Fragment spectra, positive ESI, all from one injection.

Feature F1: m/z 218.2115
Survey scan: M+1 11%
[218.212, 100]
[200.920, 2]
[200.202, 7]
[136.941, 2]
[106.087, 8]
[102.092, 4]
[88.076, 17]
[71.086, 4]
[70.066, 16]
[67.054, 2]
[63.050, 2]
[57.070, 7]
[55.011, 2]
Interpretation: Tentatively 2-[2-hydroxyethyl(octyl)amino]ethanol, CCCCCCCCN(CCO)CCO (C12H27NO2, [M+H]+). Likely class: Organonitrogen compounds. (p = 0.59). RT 1.5 min. Energy setting: 35.
Possible structures (probability): 2-[2-hydroxyethyl(octyl)amino]ethanol, CCCCCCCCN(CCO)CCO as [M+H]+, p=0.59 | Dodecanoic acid, CCCCCCCCCCCC(=O)O as [M+NH4]+, p=0.07 | not listed, p=0.34
Fragment ions: 57.070: C4H9+ | 67.054: C5H7+ | 70.066: C4H8N+ | 71.086: C5H11+ | 88.076: C4H10NO+ | 102.092: C5H12NO+ | 106.087: C4H12NO2+ | 200.202: C12H26NO+ | 218.212: precursor

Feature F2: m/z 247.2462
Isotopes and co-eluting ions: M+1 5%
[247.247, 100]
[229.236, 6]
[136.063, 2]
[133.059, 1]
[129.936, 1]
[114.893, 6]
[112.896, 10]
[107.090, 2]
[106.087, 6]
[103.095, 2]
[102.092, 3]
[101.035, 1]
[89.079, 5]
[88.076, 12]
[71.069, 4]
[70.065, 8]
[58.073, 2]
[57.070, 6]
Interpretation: Composition C14H32NO2+; not identified further. What was isolated is the M+1 isotope of that ion. RT 1.5 min. Energy setting: 35.

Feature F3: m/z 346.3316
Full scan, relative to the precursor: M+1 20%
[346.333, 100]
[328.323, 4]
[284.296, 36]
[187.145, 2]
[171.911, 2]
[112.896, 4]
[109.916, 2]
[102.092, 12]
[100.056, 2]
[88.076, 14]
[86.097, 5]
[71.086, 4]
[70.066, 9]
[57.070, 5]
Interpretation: Tentatively 2-[2-(2-hydroxyethoxy)ethyl-tetradecylamino]ethanol, CCCCCCCCCCCCCCN(CCO)CCOCCO or a related isomer (C20H43NO3, [M+H]+). (p = 0.52). RT 1.4 min. Energy setting: 35.
Possible structures for C20H43NO3 [M+H]+ (probability): 2-[2-(2-hydroxyethoxy)ethyl-tetradecylamino]ethanol, CCCCCCCCCCCCCCN(CCO)CCOCCO, p=0.52 | not listed, p=0.48
Fragment ions: 57.070: C4H9+ | 70.066: C4H8N+ | 71.086: C5H11+ | 86.097: C5H12N+ | 88.076: C4H10NO+ | 102.092: C5H12NO+ | 284.296: C18H38NO+ | 328.323: C20H42NO2+ | 346.333: precursor

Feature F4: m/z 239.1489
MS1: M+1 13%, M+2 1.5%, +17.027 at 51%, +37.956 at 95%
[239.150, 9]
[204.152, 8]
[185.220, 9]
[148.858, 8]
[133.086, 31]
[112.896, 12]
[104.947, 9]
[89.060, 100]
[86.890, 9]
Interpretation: Likely pentaethylene glycol, OCCOCCOCCOCCOCCO (C10H22O6, [M+H]+). (p = 0.72). RT 1.5 min. Energy setting: 35.
Possible structures for C10H22O6 [M+H]+ (probability): pentaethylene glycol, OCCOCCOCCOCCOCCO, p=0.72 | not listed, p=0.28
Fragment ions: 89.060: C4H9O2+ (*CCOCCO) | 133.086: C6H13O3+ (*CCOCCOCCO) | 239.150: precursor

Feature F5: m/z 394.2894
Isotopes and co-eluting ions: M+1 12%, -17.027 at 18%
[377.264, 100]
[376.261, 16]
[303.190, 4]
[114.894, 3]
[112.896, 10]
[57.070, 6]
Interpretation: Best ion formula, uncertain: C21H37N4O3+. What was isolated is the M+1 isotope of that ion. RT 1.5 min. Energy setting: 35.

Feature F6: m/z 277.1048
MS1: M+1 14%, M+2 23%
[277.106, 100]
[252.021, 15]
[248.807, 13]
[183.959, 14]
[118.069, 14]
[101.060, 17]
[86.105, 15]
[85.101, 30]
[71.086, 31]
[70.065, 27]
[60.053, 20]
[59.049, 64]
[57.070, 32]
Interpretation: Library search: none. Formula candidates: C11H21N2O2S2+ (66% of fragment height). RT 1.6 min. Energy setting: 35.

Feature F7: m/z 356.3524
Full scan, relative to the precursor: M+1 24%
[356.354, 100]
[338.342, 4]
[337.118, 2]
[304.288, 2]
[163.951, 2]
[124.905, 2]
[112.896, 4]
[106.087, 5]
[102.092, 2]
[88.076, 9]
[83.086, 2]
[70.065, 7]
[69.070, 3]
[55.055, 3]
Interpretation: Tentatively n-oleyldiethanolamine, CCCCCCCCC=CCCCCCCCCN(CCO)CCO or a related isomer (C22H45NO2, [M+H]+). (p = 0.70). RT 1.4 min. Energy setting: 35.
Possible structures for C22H45NO2 [M+H]+ (probability): n-oleyldiethanolamine, CCCCCCCCC=CCCCCCCCCN(CCO)CCO, p=0.70 | not listed, p=0.30
Fragment ions: 55.055: C4H7+ | 69.070: C5H9+ | 70.065: C4H8N+ | 83.086: C6H11+ | 88.076: C4H10NO+ | 102.092: C5H12NO+ | 106.087: C4H12NO2+ | 338.342: C22H44NO+ | 356.354: precursor

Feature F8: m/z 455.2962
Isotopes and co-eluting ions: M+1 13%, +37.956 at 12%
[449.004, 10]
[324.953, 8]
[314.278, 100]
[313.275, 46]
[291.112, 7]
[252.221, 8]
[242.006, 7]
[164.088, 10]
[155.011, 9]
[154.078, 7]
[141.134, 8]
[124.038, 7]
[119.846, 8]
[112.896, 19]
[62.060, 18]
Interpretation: Composition C21H45NO7P+; not identified further. What was isolated is the M+1 isotope of that ion. RT 1.5 min. Energy setting: 35.

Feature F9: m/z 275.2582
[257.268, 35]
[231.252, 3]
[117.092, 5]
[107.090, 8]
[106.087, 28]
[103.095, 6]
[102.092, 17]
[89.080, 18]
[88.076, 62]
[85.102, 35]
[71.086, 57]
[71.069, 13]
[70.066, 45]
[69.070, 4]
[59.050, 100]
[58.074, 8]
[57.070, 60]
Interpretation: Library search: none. Formula: undetermined. The spectrum may be mixed. RT 1.5 min. Energy setting: 35.

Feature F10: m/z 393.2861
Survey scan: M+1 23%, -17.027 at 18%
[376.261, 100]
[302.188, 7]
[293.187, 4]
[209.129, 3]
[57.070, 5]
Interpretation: Tentatively CC(C)(C)C(=O)Nc1cc(NC(=O)C(C)(C)C)cc(NC(=O)C(C)(C)C)c1 (C21H33N3O3, [M+NH4]+). Likely class: Benzene and substituted derivatives. (p = 0.66). RT 1.6 min. Energy setting: 35.
Possible structures for C21H33N3O3 [M+NH4]+ (probability): CC(C)(C)C(=O)Nc1cc(NC(=O)C(C)(C)C)cc(NC(=O)C(C)(C)C)c1, p=0.66 | N-[3,5-bis(2-methylbutanoylamino)phenyl]-2-methylbutanamide, CCC(C)C(=O)Nc1cc(NC(=O)C(C)CC)cc(NC(=O)C(C)CC)c1, p=0.05 | not listed, p=0.29
Fragment ions: 57.070: C4H9+ | 376.261: C21H34N3O3+

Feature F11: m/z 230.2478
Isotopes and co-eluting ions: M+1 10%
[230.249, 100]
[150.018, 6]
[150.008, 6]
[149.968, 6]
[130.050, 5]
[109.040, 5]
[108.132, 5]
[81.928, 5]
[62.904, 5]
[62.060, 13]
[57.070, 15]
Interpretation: Best ion formula, uncertain: C14H32NO+. RT 1.5 min. Energy setting: 35.

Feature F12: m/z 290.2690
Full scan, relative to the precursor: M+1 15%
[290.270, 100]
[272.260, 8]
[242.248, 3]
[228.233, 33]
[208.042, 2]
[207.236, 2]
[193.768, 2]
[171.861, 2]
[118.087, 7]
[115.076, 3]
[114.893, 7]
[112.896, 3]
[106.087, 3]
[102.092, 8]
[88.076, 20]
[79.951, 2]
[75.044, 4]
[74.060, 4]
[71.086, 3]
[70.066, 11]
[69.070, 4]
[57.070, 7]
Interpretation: Tentatively 2-[decyl-[2-(2-hydroxyethoxy)ethyl]amino]ethanol, CCCCCCCCCCN(CCO)CCOCCO or a related isomer (C16H35NO3, [M+H]+). Likely class: Organonitrogen compounds. (p = 0.65). RT 1.5 min. Energy setting: 35.
Possible structures for C16H35NO3 [M+H]+ (probability): 2-[decyl-[2-(2-hydroxyethoxy)ethyl]amino]ethanol, CCCCCCCCCCN(CCO)CCOCCO, p=0.65 | not listed, p=0.35
Fragment ions: 57.070: C4H9+ | 69.070: C5H9+ | 70.066: C4H8N+ | 71.086: C5H11+ | 74.060: C3H8NO+ | 75.044: C3H7O2+ | 88.076: C4H10NO+ | 102.092: C5H12NO+ | 106.087: C4H12NO2+ | 115.076: C6H11O2+ | 118.087: C5H12NO2+ | 228.233: C14H30NO+ | 242.248: C15H32NO+ | 272.260: C16H34NO2+ | 290.270: precursor

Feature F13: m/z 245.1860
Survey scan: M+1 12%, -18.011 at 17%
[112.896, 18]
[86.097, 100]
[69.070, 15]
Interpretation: Tentatively H-Leu-Ile-OH, CCC(C)C(NC(=O)C(N)CC(C)C)C(=O)O or a related isomer (C12H24N2O3, [M+H]+). Likely class: Carboxylic acids and derivatives. (p = 0.52). RT 1.5 min. Energy setting: 35.
Possible structures for C12H24N2O3 [M+H]+ (probability): Isoleucylisoleucine, CCC(C)C(N)C(=O)NC(C(=O)O)C(C)CC, p=0.06 | Leucylleucine, CC(C)CC(N)C(=O)NC(CC(C)C)C(=O)O, p=0.05 | H-Leu-Ile-OH, CCC(C)C(NC(=O)C(N)CC(C)C)C(=O)O, p=0.05 | H-Ile-Leu-OH, CCC(C)C(N)C(=O)NC(CC(C)C)C(=O)O, p=0.04 | not listed, p=0.80
Fragment ions: 69.070: C5H9+ | 86.097: C5H12N+

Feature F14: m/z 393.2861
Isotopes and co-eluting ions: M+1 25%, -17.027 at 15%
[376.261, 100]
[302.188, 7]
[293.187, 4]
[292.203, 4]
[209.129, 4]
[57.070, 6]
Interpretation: Tentatively CC(C)(C)C(=O)Nc1cc(NC(=O)C(C)(C)C)cc(NC(=O)C(C)(C)C)c1 (C21H33N3O3, [M+NH4]+). Likely class: Benzene and substituted derivatives. (p = 0.66). RT 1.5 min. Energy setting: 35.
Possible structures for C21H33N3O3 [M+NH4]+ (probability): CC(C)(C)C(=O)Nc1cc(NC(=O)C(C)(C)C)cc(NC(=O)C(C)(C)C)c1, p=0.66 | N-[3,5-bis(2-methylbutanoylamino)phenyl]-2-methylbutanamide, CCC(C)C(=O)Nc1cc(NC(=O)C(C)CC)cc(NC(=O)C(C)CC)c1, p=0.05 | not listed, p=0.29
Fragment ions: 57.070: C4H9+ | 209.129: C11H17N2O2+ | 376.261: C21H34N3O3+

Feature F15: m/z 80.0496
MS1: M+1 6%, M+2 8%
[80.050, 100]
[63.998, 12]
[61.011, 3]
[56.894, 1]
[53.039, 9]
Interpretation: Best ion formula, uncertain: C5H6N+. Possibly formed in the source. RT 1.5 min. Energy setting: 35.

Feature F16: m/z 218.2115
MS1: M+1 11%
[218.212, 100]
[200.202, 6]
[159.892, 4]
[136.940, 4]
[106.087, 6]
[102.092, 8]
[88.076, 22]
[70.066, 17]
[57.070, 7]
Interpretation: Tentatively 2-[2-hydroxyethyl(octyl)amino]ethanol, CCCCCCCCN(CCO)CCO (C12H27NO2, [M+H]+). Likely class: Organonitrogen compounds. (p = 0.58). RT 1.6 min. Energy setting: 35.
Possible structures (probability): 2-[2-hydroxyethyl(octyl)amino]ethanol, CCCCCCCCN(CCO)CCO as [M+H]+, p=0.58 | Dodecanoic acid, CCCCCCCCCCCC(=O)O as [M+NH4]+, p=0.07 | not listed, p=0.35
Fragment ions: 57.070: C4H9+ | 70.066: C4H8N+ | 88.076: C4H10NO+ | 102.092: C5H12NO+ | 106.087: C4H12NO2+ | 200.202: C12H26NO+ | 218.212: precursor

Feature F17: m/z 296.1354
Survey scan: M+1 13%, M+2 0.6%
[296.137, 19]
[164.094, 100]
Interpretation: C12H18N5O4+; most likely C12H17N5O4 as [M+H]+. No structure assigned. This scan alone may not settle the call. (p = 0.71). RT 1.4 min. Energy setting: 35.
Possible structures for C12H17N5O4 [M+H]+ (probability): N6,N6-Dimethyladenosine, CN(C)c1ncnc2c1ncn2C1OC(CO)C(O)C1O, p=0.35 | n6-ethyladenosine, CCNc1ncnc2c1ncn2C1OC(CO)C(O)C1O, p=0.04 | not listed, p=0.61
Fragment ions: 164.094: C7H10N5+ | 296.137: precursor

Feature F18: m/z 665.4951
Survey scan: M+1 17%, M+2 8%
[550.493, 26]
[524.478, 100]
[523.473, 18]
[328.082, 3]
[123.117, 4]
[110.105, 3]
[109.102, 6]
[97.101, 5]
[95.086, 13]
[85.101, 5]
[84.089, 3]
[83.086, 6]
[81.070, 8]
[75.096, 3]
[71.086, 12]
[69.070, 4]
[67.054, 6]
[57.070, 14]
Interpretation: Composition C35H71NO8P+; not identified further. What was isolated is the M+1 isotope of that ion. RT 1.4 min. Energy setting: 35.

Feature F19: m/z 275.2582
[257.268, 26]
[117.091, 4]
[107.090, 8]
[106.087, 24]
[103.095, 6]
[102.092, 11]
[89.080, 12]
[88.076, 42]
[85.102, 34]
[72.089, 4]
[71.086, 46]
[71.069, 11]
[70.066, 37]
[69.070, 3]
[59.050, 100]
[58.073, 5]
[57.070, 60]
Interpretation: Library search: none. Formula: undetermined. The spectrum may be mixed. RT 1.6 min. Energy setting: 35.

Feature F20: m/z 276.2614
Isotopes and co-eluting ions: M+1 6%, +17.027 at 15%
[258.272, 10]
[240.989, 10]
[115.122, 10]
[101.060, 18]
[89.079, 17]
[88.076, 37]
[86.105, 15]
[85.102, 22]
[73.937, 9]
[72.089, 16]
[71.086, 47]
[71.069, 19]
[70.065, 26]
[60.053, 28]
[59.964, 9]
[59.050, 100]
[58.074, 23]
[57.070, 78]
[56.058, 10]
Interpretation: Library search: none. Formula: undetermined. RT 1.5 min. Energy setting: 35.

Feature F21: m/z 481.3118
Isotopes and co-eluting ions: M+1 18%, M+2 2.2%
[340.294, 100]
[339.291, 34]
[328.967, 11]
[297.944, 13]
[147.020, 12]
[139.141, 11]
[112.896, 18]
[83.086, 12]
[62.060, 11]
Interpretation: Composition C23H47NO7P+; not identified further. What was isolated is the M+1 isotope of that ion. RT 1.5 min. Energy setting: 35.

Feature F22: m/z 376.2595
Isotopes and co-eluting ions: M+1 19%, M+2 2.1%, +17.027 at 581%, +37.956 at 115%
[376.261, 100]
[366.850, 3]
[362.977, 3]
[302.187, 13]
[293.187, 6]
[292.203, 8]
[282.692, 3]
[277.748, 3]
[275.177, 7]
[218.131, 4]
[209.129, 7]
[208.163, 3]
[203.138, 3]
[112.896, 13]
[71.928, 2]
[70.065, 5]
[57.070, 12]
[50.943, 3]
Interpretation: C21H34N3O3+; most likely C21H33N3O3 as [M+H]+. No structure assigned. (p = 0.91). RT 1.6 min. Energy setting: 35.
Possible structures for C21H33N3O3 [M+H]+ (probability): CC(C)(C)C(=O)Nc1cc(NC(=O)C(C)(C)C)cc(NC(=O)C(C)(C)C)c1, p=0.55 | CC(C)CC(=O)Nc1cc(NC(=O)C(C)(C)C)cc(NC(=O)C(C)(C)C)c1, p=0.03 | CC(C)(C)C(=O)Nc1ccc(NC(=O)C(C)(C)C)c(NC(=O)C(C)(C)C)c1, p=0.03 | not listed, p=0.39
Fragment ions: 57.070: C4H9+ | 70.065: C4H8N+ | 209.129: C11H17N2O2+ | 218.131: C12H16N3O+ | 275.177: C16H23N2O2+ | 292.203: C16H26N3O2+ | 293.187: C16H25N2O3+ | 302.187: C17H24N3O2+ | 376.261: precursor

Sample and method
Organism or sample type: Vibrio cholerae
Instrument: Thermo Fusion Orbitrap
Strain: N16961 background
Method: hilic pos
Material: bacterial cells
Run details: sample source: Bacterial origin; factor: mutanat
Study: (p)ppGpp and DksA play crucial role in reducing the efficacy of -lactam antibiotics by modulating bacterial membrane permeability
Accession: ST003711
